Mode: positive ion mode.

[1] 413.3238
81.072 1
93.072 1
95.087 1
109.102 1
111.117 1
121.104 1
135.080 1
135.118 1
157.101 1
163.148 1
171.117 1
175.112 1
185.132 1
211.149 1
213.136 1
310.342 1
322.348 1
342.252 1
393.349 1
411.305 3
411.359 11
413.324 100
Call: Low-mass fragments fit 135.118 C10H15+, 121.104 C9H13+, 111.117 C8H15+, 95.087 C7H11+, 81.072 C6H9+. Formula: undetermined. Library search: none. Retention time: 481 s.

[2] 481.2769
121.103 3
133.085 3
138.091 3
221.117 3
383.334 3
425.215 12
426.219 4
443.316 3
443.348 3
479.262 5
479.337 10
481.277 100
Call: Composition C24H42NaO8+; not identified further. Another ion of the same compound would help confirm this. Retention time: 496 s.

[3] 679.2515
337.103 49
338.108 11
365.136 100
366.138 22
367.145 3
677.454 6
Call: Tentative formulas, best first: C40H39O10+ (77% of fragment height). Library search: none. Retention time: 525 s.

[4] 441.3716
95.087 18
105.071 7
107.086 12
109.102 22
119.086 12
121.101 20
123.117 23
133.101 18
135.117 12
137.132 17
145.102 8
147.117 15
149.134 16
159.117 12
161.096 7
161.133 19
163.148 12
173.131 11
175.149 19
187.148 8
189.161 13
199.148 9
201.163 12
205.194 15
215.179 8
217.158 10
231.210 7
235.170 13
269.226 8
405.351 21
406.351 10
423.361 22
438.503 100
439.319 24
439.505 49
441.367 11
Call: Ion C30H49O2+, likely [M+H]+ of C30H48O2; structure open. Retention time: 503 s.
Annotated peaks: m/z 423.361 C30H47O+ (H2O lost); m/z 405.351 C30H45+ (2 H2O lost); m/z 269.226 C20H29+; m/z 235.170 C15H23O2+; m/z 231.210 C17H27+; m/z 217.158 C15H21O+; m/z 215.179 C16H23+; m/z 205.194 C15H25+; m/z 201.163 C15H21+; m/z 199.148 C15H19+; m/z 187.148 C14H19+; m/z 175.149 C13H19+; m/z 163.148 C12H19+; m/z 161.133 C12H17+; m/z 161.096 C11H13O+; m/z 159.117 C12H15+; m/z 149.134 C11H17+; m/z 147.117 C11H15+; m/z 145.102 C11H13+; m/z 137.132 C10H17+; m/z 135.117 C10H15+; m/z 133.101 C10H13+; m/z 123.117 C9H15+; m/z 121.101 C9H13+; m/z 119.086 C9H11+; m/z 109.102 C8H13+; m/z 107.086 C8H11+; m/z 105.071 C8H9+; m/z 95.087 C7H11+

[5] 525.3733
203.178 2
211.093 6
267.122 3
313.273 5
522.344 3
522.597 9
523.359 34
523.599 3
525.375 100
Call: Ion C28H54NaO7+, likely [M+Na]+ of C28H54O7; structure open. Retention time: 515 s.

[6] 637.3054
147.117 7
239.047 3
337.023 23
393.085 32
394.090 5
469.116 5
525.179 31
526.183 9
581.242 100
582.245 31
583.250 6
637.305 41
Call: Best ion formula, uncertain: C33H51O8P2+. Retention time: 498 s.
Annotated peaks: m/z 637.305 precursor; m/z 581.242 C29H43O8P2+ (C4H8 lost); m/z 525.179 C25H35O8P2+; m/z 469.116 C21H27O8P2+; m/z 393.085 C15H23O8P2+; m/z 147.117 C11H15+

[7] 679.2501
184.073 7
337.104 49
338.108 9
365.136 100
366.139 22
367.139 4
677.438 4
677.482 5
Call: Tentative formulas, best first: C29H43O18+ (82% of fragment height). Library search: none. Retention time: 493 s.

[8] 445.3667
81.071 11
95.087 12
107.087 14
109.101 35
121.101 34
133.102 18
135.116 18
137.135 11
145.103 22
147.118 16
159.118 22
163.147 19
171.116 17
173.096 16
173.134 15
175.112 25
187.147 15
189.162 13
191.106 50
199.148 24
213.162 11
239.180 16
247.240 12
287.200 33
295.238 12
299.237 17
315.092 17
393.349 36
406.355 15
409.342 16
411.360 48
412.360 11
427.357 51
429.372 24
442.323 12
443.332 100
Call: Best ion formula, uncertain: C29H49O3+. Retention time: 502 s.
Annotated peaks: m/z 427.357 C29H47O2+ (H2O lost); m/z 299.237 C21H31O+; m/z 287.200 C19H27O2+; m/z 247.240 C18H31+; m/z 239.180 C18H23+; m/z 199.148 C15H19+; m/z 191.106 C12H15O2+; m/z 187.147 C14H19+; m/z 175.112 C12H15O+; m/z 173.134 C13H17+; m/z 173.096 C12H13O+; m/z 171.116 C13H15+; m/z 159.118 C12H15+; m/z 147.118 C11H15+; m/z 145.103 C11H13+; m/z 137.135 C10H17+; m/z 135.116 C10H15+; m/z 133.102 C10H13+; m/z 121.101 C9H13+; m/z 109.101 C8H13+; m/z 107.087 C8H11+; m/z 95.087 C7H11+; m/z 81.071 C6H9+

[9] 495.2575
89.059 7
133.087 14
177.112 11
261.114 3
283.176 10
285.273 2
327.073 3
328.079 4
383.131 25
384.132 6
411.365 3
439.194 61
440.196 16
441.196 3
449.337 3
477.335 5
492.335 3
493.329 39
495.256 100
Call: Losses from the precursor: C4H8 to 439.194. Low-mass fragments fit 89.059 C4H9O2+. Formula: undetermined. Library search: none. Retention time: 480 s.

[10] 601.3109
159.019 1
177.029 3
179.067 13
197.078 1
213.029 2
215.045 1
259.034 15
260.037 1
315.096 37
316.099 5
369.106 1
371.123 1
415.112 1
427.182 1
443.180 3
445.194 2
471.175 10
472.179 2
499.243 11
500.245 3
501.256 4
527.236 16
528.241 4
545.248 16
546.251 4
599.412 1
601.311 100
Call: Ion C28H51NaO10P+, likely [M+Na]+ of C28H51O10P; structure open. Retention time: 494 s.
Annotated peaks: m/z 601.311 precursor; m/z 545.248 C24H43NaO10P+ (C4H8 lost); m/z 527.236 C24H41NaO9P+ (C4H10O lost); m/z 501.256 C23H43NaO8P+; m/z 471.175 C20H33NaO9P+; m/z 445.194 C19H35NaO8P+; m/z 443.180 C19H33NaO8P+; m/z 213.029 C7H11NaO4P+; m/z 179.067 C8H12NaO3+; m/z 177.029 C4H11NaO4P+

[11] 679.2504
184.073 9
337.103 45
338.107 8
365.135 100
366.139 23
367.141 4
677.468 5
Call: Tentative formulas, best first: C29H43O18+ (86% of fragment height); C40H39O10+ (86% of fragment height). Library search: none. Retention time: 491 s.

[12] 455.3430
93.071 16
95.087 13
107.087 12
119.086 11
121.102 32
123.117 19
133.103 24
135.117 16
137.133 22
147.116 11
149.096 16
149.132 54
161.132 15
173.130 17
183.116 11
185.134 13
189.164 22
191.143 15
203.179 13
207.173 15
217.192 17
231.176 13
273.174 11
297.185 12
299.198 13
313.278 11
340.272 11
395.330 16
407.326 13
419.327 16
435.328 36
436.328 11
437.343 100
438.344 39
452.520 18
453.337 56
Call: Losses from the precursor: 2 H2O to 419.327. Low-mass fragments fit 107.087 C8H11+, 95.087 C7H11+, 93.071 C7H9+. Formula: undetermined. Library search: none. Retention time: 509 s.

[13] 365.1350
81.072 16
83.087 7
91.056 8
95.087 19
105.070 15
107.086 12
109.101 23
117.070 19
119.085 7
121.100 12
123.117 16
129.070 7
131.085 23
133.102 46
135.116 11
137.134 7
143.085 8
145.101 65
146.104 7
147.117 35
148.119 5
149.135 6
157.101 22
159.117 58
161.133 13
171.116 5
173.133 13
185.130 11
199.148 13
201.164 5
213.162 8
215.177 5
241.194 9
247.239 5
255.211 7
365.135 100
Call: Low-mass fragments fit 149.135 C11H17+, 137.134 C10H17+, 95.087 C7H11+, 83.087 C6H11+, 81.072 C6H9+. Tentative formulas, best first: C17H21N2O7+ (97% of fragment height); C20H26ClO2S+ (96% of fragment height); C20H22NaO5+ (97% of fragment height). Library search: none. Retention time: 526 s.

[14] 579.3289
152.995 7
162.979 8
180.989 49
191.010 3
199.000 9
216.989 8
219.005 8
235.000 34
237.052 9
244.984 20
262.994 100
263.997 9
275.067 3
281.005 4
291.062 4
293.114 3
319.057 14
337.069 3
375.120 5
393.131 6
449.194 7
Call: Best ion formula, uncertain: C28H52O10P+. Retention time: 495 s.
Annotated peaks: m/z 449.194 C20H34O9P+; m/z 393.131 C16H26O9P+; m/z 262.994 C8H8O8P+; m/z 244.984 C8H6O7P+; m/z 237.052 C8H14O6P+; m/z 235.000 C7H8O7P+; m/z 219.005 C7H8O6P+; m/z 216.989 C7H6O6P+; m/z 199.000 C4H8O7P+; m/z 180.989 C4H6O6P+; m/z 162.979 C4H4O5P+; m/z 152.995 C3H6O5P+

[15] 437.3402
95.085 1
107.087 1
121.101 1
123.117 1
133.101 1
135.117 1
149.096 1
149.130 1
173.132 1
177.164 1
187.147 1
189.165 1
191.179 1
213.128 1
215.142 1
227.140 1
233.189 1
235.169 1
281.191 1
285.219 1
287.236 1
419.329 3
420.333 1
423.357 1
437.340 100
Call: Ion C30H45O2+, likely [M+H]+ of C30H44O2; structure open. Class: Prenol lipids. Retention time: 534 s.
Annotated peaks: m/z 437.340 precursor; m/z 419.329 C30H43O+ (H2O lost); m/z 287.236 C20H31O+; m/z 281.191 C20H25O+; m/z 235.169 C15H23O2+; m/z 233.189 C16H25O+; m/z 215.142 C15H19O+; m/z 213.128 C15H17O+; m/z 191.179 C14H23+; m/z 189.165 C14H21+; m/z 187.147 C14H19+; m/z 177.164 C13H21+; m/z 173.132 C13H17+; m/z 149.096 C10H13O+; m/z 135.117 C10H15+; m/z 133.101 C10H13+; m/z 123.117 C9H15+; m/z 121.101 C9H13+; m/z 107.087 C8H11+; m/z 95.085 C7H11+
Structure candidates for C30H44O2 [M+H]+, most likely first: CC1CCC2(C)CCC3(C)C(=CC(=O)C4C5(C)C=CC(=O)C(C)(C)C5CCC43C)C2C1C (in silico): 7%; CC1(C)CCC2(C)CCC3(C)C(=CC(=O)C4C5(C)C=CC(=O)C(C)(C)C5CCC43C)C2C1 (in silico): 5%; none of these: 88%

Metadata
Source: Homo sapiens
MS platform: maXis
Preparation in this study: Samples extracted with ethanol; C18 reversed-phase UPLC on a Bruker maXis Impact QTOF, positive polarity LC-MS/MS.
Sample: material: oral cavity swab; clinical group: healthy late preterm infant; method: C18 RP-UPLC maXis Impact positive mode
